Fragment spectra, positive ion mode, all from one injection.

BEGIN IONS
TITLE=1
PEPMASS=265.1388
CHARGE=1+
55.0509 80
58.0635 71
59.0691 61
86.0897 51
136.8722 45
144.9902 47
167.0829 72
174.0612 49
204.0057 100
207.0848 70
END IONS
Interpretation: Fragments with one fitting formula: 58.0635 C3H8N+. Elutes at 81 s.

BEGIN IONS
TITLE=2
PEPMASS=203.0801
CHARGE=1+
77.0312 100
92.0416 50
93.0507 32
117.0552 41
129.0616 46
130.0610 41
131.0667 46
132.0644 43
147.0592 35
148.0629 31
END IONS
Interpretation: No annotation. Elutes at 83 s.

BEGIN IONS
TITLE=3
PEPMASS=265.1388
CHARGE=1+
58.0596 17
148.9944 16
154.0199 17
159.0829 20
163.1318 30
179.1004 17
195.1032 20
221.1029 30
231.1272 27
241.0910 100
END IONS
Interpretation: Best ion formula, uncertain: C13H22NaO4+. This ion alone may not settle the call. Much of the strong signal is not assigned to this ion. Elutes at 84 s.

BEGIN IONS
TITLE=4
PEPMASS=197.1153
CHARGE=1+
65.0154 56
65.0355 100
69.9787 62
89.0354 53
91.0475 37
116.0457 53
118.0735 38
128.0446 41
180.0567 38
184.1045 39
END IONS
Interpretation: Best ion formula, uncertain: C11H17O3+. This scan alone may not settle the call. Much of the strong signal is not assigned to this ion. Elutes at 86 s.

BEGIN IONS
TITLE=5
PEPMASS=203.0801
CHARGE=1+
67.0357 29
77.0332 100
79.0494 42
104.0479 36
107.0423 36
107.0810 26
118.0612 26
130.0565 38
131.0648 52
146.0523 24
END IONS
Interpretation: Best ion formula, uncertain: C11H11N2O2+. This ion alone may not settle the call. Much of the strong signal is not assigned to this ion. Elutes at 95 s.

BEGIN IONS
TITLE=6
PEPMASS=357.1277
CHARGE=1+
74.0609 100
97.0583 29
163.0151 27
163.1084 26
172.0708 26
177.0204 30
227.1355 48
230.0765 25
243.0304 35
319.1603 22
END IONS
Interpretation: Fragments with one fitting formula: 74.0609 C3H8NO+. Elutes at 97 s.

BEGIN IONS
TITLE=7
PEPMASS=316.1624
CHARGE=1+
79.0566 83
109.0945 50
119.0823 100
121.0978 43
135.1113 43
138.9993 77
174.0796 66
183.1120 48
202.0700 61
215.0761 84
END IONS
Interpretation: Fragments with one fitting formula: 135.1113 C5H15N2O2+. Elutes at 97 s.

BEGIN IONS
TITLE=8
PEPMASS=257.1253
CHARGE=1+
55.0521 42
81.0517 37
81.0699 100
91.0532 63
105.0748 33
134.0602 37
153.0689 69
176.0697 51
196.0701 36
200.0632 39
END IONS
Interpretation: Fragments with one fitting formula: 81.0699 C6H9+. Elutes at 97 s.

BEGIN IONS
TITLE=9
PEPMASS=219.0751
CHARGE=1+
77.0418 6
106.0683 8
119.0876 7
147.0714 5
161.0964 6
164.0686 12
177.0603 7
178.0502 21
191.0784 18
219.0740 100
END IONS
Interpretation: Unassigned. Elutes at 98 s.

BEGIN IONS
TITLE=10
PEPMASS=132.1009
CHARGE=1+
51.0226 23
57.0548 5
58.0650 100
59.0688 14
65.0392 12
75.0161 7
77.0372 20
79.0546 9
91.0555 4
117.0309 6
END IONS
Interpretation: C6H14NO2+; most likely C6H13NO2 as [M+H]+. No structure assigned. This scan alone may not settle the call. Elutes at 99 s.
Assigned peaks: 51.0226: C4H3+ (loss of C2H11NO2); 58.0650: C3H8N+ (loss of C3H6O2); 65.0392: C5H5+ (loss of CH9NO2); 79.0546: C6H7+ (loss of 2 H2O + NH3)

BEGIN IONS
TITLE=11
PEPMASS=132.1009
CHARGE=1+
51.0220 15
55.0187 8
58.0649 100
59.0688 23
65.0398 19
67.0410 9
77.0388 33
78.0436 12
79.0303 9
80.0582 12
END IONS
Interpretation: C6H14NO2+; most likely C6H13NO2 as [M+H]+. No structure assigned. This scan alone may not settle the call. Elutes at 101 s.
Assigned peaks: 51.0220: C4H3+ (loss of C2H11NO2); 55.0187: C3H3O+ (loss of C3H11NO); 58.0649: C3H8N+ (loss of C3H6O2); 65.0398: C5H5+ (loss of CH9NO2)

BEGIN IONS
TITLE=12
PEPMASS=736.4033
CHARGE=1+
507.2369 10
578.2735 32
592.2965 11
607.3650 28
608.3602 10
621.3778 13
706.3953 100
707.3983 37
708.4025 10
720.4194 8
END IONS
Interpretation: Losses from the precursor: CH2O to 706.3953, C5H7NO3 to 607.3650. Elutes at 103 s.

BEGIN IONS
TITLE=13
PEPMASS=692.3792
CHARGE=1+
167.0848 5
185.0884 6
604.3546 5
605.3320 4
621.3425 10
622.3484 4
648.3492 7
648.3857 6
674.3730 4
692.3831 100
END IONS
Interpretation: Losses from the precursor: H2O to 674.3730, CO2 to 648.3857. Elutes at 105 s.

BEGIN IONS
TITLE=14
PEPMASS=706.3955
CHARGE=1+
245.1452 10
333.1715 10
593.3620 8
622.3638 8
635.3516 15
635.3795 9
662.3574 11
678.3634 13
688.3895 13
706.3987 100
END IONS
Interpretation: Losses from the precursor: H2O to 688.3895, C2H4 to 678.3634. Elutes at 112 s.

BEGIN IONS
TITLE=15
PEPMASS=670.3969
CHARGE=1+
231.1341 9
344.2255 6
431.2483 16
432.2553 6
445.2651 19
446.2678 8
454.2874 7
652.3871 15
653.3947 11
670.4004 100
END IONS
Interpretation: Tentative formulas, best first: C42H51F3N3O+ 0.88. If right, neutral C42H50F3N3O, [M+H]+. If C42H51F3N3O+: fragments: 652.3871 C42H49F3N3+, 231.1341 C13H18F3+. Losses from the precursor: H2O to 652.3871. Elutes at 116 s.

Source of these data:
Source: Antarctic bacteria
Mass spectrometer: Agilent QTOF
Run details: treatment: sodium nitroprusside (SNP); medium: CGA
Data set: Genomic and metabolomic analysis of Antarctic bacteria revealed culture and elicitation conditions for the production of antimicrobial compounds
